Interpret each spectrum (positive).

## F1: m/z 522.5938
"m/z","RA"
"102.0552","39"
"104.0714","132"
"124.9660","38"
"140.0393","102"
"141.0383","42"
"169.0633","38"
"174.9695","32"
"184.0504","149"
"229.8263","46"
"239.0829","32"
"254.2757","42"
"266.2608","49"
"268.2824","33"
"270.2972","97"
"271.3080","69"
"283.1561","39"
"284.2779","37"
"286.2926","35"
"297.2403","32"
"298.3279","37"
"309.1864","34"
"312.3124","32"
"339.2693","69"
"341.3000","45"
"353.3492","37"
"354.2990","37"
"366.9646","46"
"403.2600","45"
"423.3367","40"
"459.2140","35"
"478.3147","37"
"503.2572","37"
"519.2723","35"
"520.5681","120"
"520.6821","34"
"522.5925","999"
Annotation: By mass alone: 104.0714 C4H10NO2+, 102.0552 C4H8NO2+. Formula: undetermined. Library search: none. Eluted at 393 s.

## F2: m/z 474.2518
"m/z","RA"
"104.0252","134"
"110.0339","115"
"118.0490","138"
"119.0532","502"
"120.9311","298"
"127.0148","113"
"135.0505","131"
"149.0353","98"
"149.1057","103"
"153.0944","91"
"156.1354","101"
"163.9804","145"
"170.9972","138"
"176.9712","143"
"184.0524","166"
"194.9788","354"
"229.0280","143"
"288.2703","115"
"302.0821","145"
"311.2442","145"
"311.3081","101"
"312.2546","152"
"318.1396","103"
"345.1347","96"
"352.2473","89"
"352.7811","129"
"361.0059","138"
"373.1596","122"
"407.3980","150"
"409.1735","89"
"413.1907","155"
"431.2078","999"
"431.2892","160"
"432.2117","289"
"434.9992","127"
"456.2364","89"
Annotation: By mass alone: 118.0490 C4H8NO3+, 110.0339 C4H4N3O+. Formula: undetermined. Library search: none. Eluted at 312 s.

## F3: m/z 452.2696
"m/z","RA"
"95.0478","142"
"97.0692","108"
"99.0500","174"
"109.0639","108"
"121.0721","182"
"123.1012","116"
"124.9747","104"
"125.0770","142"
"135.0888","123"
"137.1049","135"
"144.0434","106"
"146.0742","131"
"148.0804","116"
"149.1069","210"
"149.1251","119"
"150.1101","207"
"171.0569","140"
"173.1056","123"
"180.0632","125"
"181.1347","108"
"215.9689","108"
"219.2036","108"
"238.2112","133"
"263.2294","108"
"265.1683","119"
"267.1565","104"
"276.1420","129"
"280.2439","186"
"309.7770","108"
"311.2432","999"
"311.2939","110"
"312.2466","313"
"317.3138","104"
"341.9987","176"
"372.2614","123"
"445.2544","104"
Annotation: By mass alone: 149.1069 C9H13N2+. Formula: undetermined. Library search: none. Eluted at 309 s.

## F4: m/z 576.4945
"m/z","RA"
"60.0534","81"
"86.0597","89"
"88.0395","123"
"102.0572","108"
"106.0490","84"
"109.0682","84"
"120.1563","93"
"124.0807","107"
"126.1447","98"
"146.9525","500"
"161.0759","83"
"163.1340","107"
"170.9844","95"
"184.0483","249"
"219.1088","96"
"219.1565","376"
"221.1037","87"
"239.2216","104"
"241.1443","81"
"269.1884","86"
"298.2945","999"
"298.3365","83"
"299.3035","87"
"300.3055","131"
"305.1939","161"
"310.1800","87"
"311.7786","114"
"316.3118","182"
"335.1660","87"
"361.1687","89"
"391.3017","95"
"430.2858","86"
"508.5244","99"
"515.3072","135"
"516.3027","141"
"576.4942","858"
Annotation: By mass alone: 106.0490 C3H8NO3+, 88.0395 C3H6NO2+, 86.0597 C4H8NO+. Formula: undetermined. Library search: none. Eluted at 396 s.

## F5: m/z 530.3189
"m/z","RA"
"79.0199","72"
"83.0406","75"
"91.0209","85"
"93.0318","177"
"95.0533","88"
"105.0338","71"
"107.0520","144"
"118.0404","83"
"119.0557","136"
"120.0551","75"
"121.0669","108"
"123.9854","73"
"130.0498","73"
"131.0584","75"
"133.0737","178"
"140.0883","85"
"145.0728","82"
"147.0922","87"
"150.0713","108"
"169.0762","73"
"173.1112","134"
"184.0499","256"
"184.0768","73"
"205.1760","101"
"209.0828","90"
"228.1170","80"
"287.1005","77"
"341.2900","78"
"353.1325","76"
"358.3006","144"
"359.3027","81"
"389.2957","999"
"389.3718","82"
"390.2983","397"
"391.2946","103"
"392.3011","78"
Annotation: By mass alone: 130.0498 C5H8NO3+, 120.0551 C6H6N3+. Formula: undetermined. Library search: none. Eluted at 339 s.

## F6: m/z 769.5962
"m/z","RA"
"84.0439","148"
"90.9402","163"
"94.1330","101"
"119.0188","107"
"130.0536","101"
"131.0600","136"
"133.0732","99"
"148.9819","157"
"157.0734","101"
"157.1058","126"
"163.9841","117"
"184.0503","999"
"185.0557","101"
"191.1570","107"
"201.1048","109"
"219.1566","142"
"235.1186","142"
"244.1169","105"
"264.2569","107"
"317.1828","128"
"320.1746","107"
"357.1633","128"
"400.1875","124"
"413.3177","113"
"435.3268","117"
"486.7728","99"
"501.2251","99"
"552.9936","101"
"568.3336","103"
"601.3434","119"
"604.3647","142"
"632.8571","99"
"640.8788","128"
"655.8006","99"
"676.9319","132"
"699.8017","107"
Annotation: By mass alone: 131.0600 C8H7N2+, 84.0439 C4H6NO+. Formula: undetermined. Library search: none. Eluted at 480 s.

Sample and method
Species: Homo sapiens
Acquired on: maXis
Sample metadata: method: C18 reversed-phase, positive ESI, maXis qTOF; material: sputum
Project: Cross Sectional CF Sputum Samples
Keywords: cystic fibrosis, sputum
